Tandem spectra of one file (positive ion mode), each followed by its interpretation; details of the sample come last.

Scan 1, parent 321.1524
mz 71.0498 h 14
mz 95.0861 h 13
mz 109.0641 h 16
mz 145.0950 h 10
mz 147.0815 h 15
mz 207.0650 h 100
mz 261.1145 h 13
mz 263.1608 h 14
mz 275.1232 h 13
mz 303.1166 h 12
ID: Fragments with one fitting formula: 95.0861 C7H11+, 71.0498 C4H7O+.

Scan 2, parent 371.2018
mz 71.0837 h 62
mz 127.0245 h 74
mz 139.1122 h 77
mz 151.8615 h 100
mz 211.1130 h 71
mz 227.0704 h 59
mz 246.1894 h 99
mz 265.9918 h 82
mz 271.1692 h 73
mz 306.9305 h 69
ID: Fragments with one fitting formula: 139.1122 C9H15O+.

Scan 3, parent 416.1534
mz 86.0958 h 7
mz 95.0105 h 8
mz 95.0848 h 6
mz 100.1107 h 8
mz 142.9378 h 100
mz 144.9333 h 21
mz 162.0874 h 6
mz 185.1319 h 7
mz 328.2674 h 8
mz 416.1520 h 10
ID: Fragments with one fitting formula: 100.1107 C6H14N+, 86.0958 C5H12N+.

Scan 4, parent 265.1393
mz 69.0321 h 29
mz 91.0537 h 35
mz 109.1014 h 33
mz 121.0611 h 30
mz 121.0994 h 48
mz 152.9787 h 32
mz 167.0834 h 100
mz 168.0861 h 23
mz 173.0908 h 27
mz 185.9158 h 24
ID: Fragments with one fitting formula: 109.1014 C8H13+.

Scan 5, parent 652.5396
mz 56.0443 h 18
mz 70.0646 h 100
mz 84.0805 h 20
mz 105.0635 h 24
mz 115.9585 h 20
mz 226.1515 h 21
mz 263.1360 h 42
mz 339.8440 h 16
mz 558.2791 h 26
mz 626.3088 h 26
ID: Fragments with one fitting formula: 84.0805 C5H10N+, 70.0646 C4H8N+. Commonly read as 84.0805 (lysine or pipecolate immonium), 70.0646 (proline immonium), though other structures fit.

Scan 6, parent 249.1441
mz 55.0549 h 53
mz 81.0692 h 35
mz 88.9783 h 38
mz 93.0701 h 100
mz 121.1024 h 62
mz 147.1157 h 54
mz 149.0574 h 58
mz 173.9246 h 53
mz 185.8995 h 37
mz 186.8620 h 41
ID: Fragments with one fitting formula: 93.0701 C7H9+, 81.0692 C6H9+, 55.0549 C4H7+.

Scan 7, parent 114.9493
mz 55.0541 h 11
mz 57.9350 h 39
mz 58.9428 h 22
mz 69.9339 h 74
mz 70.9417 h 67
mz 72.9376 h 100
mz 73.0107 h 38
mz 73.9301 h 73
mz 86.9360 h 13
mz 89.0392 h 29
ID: Likely inorganic or metal-containing ion.

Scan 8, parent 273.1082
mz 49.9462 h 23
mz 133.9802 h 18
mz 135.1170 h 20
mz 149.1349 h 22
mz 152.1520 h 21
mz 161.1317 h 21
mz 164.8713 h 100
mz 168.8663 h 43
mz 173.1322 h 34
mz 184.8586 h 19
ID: Fragments with one fitting formula: 173.1322 C13H17+, 135.1170 C10H15+.

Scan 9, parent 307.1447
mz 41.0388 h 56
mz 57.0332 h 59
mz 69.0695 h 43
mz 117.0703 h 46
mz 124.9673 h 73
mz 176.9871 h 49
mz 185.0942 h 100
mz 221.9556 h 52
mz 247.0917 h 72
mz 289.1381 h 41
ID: Best ion formula, uncertain: C19H19N2O2+. Some main peaks are unassigned, so the spectrum may be mixed.

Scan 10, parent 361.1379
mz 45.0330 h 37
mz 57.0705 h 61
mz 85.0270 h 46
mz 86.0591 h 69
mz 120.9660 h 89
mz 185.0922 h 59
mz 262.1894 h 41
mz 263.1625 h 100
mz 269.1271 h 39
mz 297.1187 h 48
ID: Fragments with one fitting formula: 86.0591 C4H8NO+, 57.0705 C4H9+, 45.0330 C2H5O+.

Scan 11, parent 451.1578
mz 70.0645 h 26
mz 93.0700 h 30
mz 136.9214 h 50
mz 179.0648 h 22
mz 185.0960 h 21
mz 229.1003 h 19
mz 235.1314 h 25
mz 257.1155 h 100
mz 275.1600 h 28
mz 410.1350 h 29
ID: Fragments with one fitting formula: 93.0700 C7H9+, 70.0645 C4H8N+. Commonly read as 70.0645 (proline immonium), though other structures fit.

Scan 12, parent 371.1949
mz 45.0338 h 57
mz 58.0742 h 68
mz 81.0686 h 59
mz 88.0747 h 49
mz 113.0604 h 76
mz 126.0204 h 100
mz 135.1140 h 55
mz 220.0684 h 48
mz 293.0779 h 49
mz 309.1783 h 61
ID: Fragments with one fitting formula: 113.0604 C6H9O2+, 88.0747 C4H10NO+, 45.0338 C2H5O+.

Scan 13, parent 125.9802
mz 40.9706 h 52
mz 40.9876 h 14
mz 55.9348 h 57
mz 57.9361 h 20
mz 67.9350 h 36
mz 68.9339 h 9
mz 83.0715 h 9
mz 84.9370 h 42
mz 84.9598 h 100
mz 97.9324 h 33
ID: Likely inorganic or metal-containing ion.

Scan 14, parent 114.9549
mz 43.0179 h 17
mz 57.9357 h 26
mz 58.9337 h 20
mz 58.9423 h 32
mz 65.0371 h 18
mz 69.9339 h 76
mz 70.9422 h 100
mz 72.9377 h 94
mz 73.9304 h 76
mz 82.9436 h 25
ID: Likely inorganic or metal-containing ion.

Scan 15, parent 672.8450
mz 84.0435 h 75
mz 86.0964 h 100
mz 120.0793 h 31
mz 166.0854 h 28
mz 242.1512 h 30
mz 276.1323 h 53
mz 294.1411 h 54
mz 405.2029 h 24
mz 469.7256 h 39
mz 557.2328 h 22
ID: Fragments with one fitting formula: 86.0964 C5H12N+. Commonly read as 86.0964 (leucine or isoleucine immonium), though other structures fit.

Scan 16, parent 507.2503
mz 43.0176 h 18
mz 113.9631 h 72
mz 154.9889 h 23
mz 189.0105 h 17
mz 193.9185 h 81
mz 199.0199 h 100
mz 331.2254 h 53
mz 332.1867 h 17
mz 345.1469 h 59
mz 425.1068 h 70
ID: Fragments with one fitting formula: 43.0176 C2H3O+.

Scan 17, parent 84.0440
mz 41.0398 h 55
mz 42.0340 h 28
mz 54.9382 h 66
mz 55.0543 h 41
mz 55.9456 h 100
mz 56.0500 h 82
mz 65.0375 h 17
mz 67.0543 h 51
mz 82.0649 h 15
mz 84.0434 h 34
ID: Best ion formula, uncertain: C4H6NO+. This spectrum alone may not be enough to confirm it. Some main peaks are unassigned, so the spectrum may be mixed.

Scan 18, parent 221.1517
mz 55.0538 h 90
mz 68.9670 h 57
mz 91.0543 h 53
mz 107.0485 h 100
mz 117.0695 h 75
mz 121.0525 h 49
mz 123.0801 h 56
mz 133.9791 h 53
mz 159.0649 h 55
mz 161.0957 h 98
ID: Best ion formula, uncertain: C12H22NaO2+. This spectrum alone may not be enough to confirm it. Some main peaks are unassigned, so the spectrum may be mixed.

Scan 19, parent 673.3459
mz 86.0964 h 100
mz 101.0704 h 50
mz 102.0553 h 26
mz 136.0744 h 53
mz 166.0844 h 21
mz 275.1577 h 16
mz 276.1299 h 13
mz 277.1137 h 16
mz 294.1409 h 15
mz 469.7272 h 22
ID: Fragments with one fitting formula: 102.0553 C4H8NO2+, 101.0704 C4H9N2O+, 86.0964 C5H12N+. Commonly read as 86.0964 (leucine or isoleucine immonium), though other structures fit.

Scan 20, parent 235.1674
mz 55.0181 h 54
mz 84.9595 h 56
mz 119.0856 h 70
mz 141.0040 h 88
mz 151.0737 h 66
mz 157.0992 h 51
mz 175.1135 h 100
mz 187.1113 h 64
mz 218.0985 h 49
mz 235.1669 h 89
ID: Fragments with one fitting formula: 119.0856 C9H11+, 55.0181 C3H3O+.

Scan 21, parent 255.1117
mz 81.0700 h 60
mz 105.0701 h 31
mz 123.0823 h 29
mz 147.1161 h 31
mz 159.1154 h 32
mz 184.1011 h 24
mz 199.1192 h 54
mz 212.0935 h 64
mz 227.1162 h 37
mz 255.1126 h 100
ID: Losses from the precursor: CO to 227.1162. Fragments with one fitting formula: 147.1161 C11H15+, 105.0701 C8H9+, 81.0700 C6H9+.

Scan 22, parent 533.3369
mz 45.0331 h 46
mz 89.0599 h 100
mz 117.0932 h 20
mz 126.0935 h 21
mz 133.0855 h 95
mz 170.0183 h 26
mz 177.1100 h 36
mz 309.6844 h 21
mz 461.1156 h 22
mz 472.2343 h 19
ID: Fragments with one fitting formula: 89.0599 C4H9O2+, 45.0331 C2H5O+. Commonly read as 89.0599 (polyethylene glycol unit), though other structures fit.

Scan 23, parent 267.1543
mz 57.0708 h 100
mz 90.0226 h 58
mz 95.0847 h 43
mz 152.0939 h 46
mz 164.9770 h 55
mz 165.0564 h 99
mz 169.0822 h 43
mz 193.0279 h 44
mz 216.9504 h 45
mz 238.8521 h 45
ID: Fragments with one fitting formula: 57.0708 C4H9+.

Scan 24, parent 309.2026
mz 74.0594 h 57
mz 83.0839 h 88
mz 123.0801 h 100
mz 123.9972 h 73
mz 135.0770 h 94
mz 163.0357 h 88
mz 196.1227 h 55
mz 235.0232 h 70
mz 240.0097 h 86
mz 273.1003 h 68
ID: Fragments with one fitting formula: 74.0594 C3H8NO+.

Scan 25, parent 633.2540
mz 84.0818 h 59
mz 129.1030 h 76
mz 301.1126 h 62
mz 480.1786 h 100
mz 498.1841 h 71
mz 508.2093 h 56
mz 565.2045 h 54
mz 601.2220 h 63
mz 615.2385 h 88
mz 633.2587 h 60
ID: Best ion formula, uncertain: C33H37N4O9+. This spectrum alone may not be enough to confirm it.
Peak formulas, by exact mass: 84.0818 = C5H10N+; 129.1030 = C6H13N2O+; 301.1126 = C11H17N4O6+; 633.2587 = C33H37N4O9+ precursor

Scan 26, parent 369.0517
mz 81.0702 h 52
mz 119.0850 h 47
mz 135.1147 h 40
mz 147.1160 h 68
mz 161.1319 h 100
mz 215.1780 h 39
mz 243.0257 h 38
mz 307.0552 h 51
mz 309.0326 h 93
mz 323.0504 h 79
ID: Fragments with one fitting formula: 161.1319 C12H17+, 119.0850 C9H11+, 81.0702 C6H9+.

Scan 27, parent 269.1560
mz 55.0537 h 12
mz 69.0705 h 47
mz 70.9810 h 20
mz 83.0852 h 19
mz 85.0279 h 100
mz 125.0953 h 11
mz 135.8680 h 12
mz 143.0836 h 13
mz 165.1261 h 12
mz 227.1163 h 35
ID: Fragments with one fitting formula: 85.0279 C4H5O2+, 83.0852 C6H11+, 69.0705 C5H9+, 55.0537 C4H7+.

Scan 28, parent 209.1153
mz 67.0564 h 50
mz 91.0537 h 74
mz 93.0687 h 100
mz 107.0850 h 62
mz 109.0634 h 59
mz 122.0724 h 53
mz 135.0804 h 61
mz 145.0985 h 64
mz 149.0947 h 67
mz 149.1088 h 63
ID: Losses from the precursor: C2H4O2 to 149.0947, CH2O2 + H2O to 145.0985. Fragments with one fitting formula: 107.0850 C8H11+, 91.0537 C7H7+. Commonly read as 91.0537 (benzyl or tropylium), though other structures fit.

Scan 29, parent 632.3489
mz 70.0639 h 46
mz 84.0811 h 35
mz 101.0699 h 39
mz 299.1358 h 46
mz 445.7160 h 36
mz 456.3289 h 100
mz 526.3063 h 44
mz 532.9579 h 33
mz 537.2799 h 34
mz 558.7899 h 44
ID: Fragments with one fitting formula: 101.0699 C4H9N2O+, 84.0811 C5H10N+, 70.0639 C4H8N+. Commonly read as 84.0811 (lysine or pipecolate immonium), 70.0639 (proline immonium), though other structures fit.

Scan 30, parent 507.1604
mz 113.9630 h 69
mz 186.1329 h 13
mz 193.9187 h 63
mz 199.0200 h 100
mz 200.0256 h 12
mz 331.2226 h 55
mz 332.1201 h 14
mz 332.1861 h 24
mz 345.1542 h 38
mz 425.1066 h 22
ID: No annotation.

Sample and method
Organism or sample type: Homo sapiens
MS platform: 6545 Q-TOF LC/MS
Data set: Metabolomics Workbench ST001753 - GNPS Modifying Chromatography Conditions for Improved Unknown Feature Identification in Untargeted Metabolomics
Keywords: GNPS
